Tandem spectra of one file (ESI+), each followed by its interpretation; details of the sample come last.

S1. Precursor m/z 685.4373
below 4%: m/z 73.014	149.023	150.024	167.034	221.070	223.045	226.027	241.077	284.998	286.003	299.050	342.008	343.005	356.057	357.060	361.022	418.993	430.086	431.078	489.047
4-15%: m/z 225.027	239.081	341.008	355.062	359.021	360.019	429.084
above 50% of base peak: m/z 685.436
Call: Ion formula probably C42H63NaO4P+. Another ion of the same compound would help confirm this. tR 530 s.

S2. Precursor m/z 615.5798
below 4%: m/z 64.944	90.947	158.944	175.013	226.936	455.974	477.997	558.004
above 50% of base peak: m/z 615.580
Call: Reads as inorganic or metal-containing ion. tR 536 s.

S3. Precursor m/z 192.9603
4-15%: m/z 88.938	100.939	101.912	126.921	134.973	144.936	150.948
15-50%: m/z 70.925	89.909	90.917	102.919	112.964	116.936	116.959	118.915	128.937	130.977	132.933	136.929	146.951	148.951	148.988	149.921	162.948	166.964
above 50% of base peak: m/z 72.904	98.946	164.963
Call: Reads as inorganic or metal-containing ion. tR 569 s.

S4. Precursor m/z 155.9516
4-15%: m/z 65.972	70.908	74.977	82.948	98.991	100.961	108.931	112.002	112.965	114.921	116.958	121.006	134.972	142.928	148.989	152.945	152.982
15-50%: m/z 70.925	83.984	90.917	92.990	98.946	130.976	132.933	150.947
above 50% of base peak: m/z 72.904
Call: Reads as inorganic or metal-containing ion. tR 571 s.

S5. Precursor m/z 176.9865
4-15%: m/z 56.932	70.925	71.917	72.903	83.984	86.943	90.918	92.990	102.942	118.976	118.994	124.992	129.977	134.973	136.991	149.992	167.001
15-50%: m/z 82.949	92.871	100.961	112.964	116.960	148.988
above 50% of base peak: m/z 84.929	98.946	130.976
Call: Reads as inorganic or metal-containing ion. tR 572 s.

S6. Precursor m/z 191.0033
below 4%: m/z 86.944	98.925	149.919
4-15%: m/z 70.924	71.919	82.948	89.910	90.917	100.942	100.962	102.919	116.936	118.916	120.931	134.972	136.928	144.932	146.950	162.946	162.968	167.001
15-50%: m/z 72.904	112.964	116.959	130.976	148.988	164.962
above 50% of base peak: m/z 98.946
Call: Reads as inorganic or metal-containing ion. tR 572 s.

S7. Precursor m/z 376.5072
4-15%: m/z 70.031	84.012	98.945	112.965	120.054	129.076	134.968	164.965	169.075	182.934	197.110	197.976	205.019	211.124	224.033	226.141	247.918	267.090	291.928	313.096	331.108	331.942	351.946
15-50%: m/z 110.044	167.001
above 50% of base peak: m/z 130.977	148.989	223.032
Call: Reads as inorganic or metal-containing ion. A better scan would help confirm this. tR 577 s.

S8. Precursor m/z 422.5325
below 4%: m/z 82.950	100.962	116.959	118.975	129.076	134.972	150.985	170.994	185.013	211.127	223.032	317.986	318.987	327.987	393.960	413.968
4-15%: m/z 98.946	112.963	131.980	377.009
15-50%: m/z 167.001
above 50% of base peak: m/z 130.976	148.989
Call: Reads as inorganic or metal-containing ion. tR 579 s.

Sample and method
Source given for the study: Skin microbe isolates
Mass spectrometer: impact HD
Preparation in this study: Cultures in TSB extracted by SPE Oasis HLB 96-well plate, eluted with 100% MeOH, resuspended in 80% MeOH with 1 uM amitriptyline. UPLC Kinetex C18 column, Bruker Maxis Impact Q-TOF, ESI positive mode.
Medium: TSB
Material: culture extract of skin isolate
Extract: SPE HLB, 100% MeOH elution
Setting: human skin isolate
Data set: Human Skin Microbiome Isolates
Repository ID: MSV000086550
